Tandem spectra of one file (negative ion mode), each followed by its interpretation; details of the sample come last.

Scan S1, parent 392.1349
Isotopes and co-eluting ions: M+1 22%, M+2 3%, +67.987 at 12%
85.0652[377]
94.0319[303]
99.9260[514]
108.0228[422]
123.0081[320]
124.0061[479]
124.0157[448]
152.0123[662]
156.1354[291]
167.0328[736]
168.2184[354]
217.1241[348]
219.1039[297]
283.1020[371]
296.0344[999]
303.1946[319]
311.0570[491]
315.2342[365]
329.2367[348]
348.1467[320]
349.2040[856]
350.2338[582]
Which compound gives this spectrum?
Losses from the precursor: CO2 to 348.1467. No confident formula. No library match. RT 393 s. Energy setting: 15.

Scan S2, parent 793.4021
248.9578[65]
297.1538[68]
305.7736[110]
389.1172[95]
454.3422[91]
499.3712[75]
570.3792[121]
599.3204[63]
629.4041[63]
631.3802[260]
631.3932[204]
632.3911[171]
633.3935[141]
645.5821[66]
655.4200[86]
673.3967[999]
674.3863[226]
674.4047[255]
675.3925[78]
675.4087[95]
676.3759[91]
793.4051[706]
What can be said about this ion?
Tentative composition C41H61O15-. The spectrum may be mixed. RT 488 s. Energy setting: 15.
Chance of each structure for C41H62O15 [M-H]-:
  Betavulgaroside IV, CC1(C)CCC2(C(=O)O)CCC3(C)C(=CCC4C5(C)CCC(OC6OC(C(=O)O)C(O)C(OC(OCC(=O)O)C(O)C(=O)O)C6O)C(C)(C)C5CCC43C)C2C1: 0.29
  something else: 0.71

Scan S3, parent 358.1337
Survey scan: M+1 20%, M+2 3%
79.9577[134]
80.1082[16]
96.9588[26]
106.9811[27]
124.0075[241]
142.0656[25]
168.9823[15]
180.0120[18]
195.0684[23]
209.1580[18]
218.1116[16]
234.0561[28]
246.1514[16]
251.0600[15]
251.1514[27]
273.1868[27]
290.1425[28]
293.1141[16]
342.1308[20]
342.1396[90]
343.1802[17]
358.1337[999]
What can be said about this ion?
Tentative formulas, best first: C16H24NO6S-, score 0.62. If right, neutral C16H25NO6S, [M-H]-. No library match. RT 359 s. Energy setting: 15.

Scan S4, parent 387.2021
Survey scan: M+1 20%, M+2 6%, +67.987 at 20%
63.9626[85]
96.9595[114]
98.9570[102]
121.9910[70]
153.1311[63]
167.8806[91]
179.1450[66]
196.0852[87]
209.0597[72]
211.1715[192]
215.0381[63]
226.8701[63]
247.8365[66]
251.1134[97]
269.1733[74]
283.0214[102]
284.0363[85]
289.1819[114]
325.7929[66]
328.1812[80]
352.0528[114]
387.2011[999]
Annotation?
Losses from the precursor: C6H8O6 to 211.1715. Tentative composition C19H31O8-. RT 347 s. Energy setting: 15.

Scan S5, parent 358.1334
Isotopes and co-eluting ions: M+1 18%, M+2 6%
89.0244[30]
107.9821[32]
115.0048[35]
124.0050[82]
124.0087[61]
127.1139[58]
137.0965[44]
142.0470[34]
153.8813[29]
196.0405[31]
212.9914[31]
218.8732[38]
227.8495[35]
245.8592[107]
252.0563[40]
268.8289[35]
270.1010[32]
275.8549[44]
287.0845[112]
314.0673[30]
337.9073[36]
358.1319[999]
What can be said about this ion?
Small ions: 127.1139 C8H15O-, 89.0244 C3H5O3-. Commonly read as 89.0244 (lactate), though other structures fit. No confident formula. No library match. RT 330 s. Energy setting: 15.

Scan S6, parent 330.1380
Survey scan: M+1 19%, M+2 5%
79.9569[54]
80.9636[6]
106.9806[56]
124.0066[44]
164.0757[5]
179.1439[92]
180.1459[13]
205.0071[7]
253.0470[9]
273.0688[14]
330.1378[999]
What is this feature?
Tentative formulas, best first: C15H24NO5S-, score 0.54. If right, neutral C15H25NO5S, [M-H]-. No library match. RT 454 s. Energy setting: 15.

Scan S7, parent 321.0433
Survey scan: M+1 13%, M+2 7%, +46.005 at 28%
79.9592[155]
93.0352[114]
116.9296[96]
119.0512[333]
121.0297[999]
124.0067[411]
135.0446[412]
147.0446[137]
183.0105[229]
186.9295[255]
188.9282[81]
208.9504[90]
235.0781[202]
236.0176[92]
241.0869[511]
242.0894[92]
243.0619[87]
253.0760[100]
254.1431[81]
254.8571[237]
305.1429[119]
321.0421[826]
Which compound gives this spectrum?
Losses from the precursor: SO3 to 241.0869. Tentative composition C15H13O6S-. RT 317 s. Energy setting: 15.

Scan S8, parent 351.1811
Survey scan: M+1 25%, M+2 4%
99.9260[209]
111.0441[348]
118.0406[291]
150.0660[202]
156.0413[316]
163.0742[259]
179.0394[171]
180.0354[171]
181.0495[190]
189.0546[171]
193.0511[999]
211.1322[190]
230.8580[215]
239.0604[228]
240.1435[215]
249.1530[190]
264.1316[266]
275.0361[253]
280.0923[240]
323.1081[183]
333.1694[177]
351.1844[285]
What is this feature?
Losses from the precursor: H2O to 333.1694. Tentative composition C19H27O6-. Much of the strong signal is not assigned to this ion. RT 480 s. Energy setting: 15.

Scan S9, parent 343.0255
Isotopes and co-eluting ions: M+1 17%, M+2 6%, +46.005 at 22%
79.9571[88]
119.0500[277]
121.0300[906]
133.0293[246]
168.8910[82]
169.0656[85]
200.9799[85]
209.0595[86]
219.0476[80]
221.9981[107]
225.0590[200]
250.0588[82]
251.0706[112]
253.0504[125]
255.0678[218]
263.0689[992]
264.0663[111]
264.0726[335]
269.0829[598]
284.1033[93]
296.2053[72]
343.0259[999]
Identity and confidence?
Losses from the precursor: SO3 to 263.0689. [M+Na-2H]- of C15H14O6S; a weak lead is O=S(=O)(O)Oc1ccc(C2COc3cc(O)ccc3C2)cc1 or something close to it. Another ion of the same compound would help confirm this. RT 289 s. Energy setting: 15.

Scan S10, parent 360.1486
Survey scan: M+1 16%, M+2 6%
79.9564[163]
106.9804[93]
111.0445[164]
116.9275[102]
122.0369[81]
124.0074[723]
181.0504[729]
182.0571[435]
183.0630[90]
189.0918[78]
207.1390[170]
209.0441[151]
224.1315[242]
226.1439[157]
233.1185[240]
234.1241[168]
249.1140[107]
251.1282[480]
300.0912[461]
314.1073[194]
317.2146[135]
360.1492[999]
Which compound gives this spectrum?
Losses from the precursor: C2H6O to 314.1073. Tentative formulas, best first: C16H26NO6S-, score 0.69. If right, neutral C16H27NO6S, [M-H]-. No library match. RT 414 s. Energy setting: 15.

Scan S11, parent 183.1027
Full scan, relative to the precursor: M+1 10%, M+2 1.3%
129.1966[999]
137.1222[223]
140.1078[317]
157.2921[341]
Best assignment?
The ion is C10H15O3-. A better scan would help confirm this. Much of the strong signal is not assigned to this ion. RT 401 s. Energy setting: 15.

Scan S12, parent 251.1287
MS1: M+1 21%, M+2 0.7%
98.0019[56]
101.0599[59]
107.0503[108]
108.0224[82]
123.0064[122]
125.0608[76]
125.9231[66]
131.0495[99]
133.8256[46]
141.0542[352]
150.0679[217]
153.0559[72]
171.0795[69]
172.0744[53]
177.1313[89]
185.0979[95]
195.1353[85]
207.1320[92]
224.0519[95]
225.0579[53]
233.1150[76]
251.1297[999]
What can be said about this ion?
Tentative composition C14H19O4-. RT 459 s. Energy setting: 15.

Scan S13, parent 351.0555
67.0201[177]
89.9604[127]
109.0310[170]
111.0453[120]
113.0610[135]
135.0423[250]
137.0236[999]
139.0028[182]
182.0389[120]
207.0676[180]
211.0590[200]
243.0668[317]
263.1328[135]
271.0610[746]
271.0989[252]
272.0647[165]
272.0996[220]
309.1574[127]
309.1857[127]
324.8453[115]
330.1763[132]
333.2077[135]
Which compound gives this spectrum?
Small ions: 67.0201 C4H3O-. No confident formula. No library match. The spectrum may be mixed. RT 438 s. Energy setting: 15.

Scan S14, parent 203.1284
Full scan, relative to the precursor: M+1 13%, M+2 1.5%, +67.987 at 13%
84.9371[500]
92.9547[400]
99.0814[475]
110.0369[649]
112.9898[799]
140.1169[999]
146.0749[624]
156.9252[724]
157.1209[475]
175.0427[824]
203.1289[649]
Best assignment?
Tentative composition C10H19O4-. Much of the strong signal is not assigned to this ion. RT 298 s. Energy setting: 15.

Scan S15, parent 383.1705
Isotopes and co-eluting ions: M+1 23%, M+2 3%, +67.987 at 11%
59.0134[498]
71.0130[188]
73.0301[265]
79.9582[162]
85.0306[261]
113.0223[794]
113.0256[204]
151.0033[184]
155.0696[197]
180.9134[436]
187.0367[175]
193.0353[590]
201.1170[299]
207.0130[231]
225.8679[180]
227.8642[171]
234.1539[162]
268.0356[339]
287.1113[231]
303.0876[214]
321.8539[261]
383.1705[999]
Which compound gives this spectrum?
Small ions: 113.0256 C5H5O3-, 85.0306 C4H5O2-, 73.0301 C3H5O2-, 71.0130 C3H3O2-, 59.0134 C2H3O2-. Commonly read as 113.0256 (hexuronic acid or hexose fragment), though other structures fit. No confident formula. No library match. RT 293 s. Energy setting: 15.

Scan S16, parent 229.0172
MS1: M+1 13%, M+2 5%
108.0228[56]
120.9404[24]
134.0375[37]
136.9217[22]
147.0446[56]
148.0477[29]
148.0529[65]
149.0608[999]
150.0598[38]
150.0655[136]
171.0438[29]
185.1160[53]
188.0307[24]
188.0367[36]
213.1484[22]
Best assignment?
Losses from the precursor: SO3 to 149.0608. Tentative formulas, best first: C9H9O5S-, score 0.88. If right, neutral C9H10O5S, [M-H]-. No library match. RT 306 s. Energy setting: 15.

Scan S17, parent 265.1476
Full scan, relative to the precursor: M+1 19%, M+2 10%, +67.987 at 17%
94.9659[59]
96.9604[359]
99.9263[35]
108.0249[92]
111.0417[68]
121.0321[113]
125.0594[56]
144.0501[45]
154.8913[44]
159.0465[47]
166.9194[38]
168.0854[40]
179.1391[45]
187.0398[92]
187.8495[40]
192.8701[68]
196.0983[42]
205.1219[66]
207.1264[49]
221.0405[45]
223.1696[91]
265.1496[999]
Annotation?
Tentative composition C12H25O4S-. RT 460 s. Energy setting: 15.

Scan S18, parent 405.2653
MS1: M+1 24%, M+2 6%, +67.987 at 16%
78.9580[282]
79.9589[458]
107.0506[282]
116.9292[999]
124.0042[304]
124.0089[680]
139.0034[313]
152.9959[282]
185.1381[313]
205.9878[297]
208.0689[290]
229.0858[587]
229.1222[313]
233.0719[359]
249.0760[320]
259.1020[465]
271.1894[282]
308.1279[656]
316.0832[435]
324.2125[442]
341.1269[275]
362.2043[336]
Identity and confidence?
Tentative composition C24H37O5-. A better scan would help confirm this. Much of the strong signal is not assigned to this ion. RT 430 s. Energy setting: 15.

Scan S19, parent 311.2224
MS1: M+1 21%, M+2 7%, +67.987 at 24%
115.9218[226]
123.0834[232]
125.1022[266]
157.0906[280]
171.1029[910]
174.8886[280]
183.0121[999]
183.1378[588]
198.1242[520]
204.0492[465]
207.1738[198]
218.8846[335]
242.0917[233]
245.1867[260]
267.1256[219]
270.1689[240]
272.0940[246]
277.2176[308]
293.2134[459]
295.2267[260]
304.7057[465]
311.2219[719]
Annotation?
Losses from the precursor: H2O to 293.2134. C18H31O4-; most likely C18H32O4 as [M-H]-. No structure assigned. Much of the strong signal is not assigned to this ion. RT 471 s. Energy setting: 15.

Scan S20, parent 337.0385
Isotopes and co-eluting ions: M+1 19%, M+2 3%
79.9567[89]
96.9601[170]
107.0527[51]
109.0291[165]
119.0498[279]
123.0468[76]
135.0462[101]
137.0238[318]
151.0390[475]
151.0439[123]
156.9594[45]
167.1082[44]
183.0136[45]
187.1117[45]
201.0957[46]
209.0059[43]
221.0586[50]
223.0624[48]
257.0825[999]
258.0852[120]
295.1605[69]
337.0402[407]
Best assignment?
Losses from the precursor: SO3 to 257.0825. Tentative composition C15H13O7S-. RT 326 s. Energy setting: 15.

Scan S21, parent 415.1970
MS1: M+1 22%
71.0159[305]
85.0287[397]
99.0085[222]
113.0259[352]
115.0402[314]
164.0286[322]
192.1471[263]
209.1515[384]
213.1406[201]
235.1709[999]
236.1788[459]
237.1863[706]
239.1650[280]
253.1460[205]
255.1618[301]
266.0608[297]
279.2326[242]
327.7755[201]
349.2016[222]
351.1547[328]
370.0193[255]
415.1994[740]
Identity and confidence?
Losses from the precursor: C6H10O5 to 253.1460, C6H8O6 to 239.1650. Small ions: 115.0402 C5H7O3-, 113.0259 C5H5O3-. Commonly read as 113.0259 (hexuronic acid or hexose fragment), though other structures fit. No confident formula. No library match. RT 409 s. Energy setting: 15.

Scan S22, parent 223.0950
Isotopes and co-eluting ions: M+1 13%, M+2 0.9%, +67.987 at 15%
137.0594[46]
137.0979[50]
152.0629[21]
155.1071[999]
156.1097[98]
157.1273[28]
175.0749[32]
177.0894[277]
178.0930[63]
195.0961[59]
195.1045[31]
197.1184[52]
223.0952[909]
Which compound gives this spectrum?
Losses from the precursor: CH2O2 to 177.0894. Tentative composition C10H16NaO4-. Another ion of the same compound would help confirm this. RT 321 s. Energy setting: 15.

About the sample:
Mass spectrometer: Waters SYNAPT G2-S
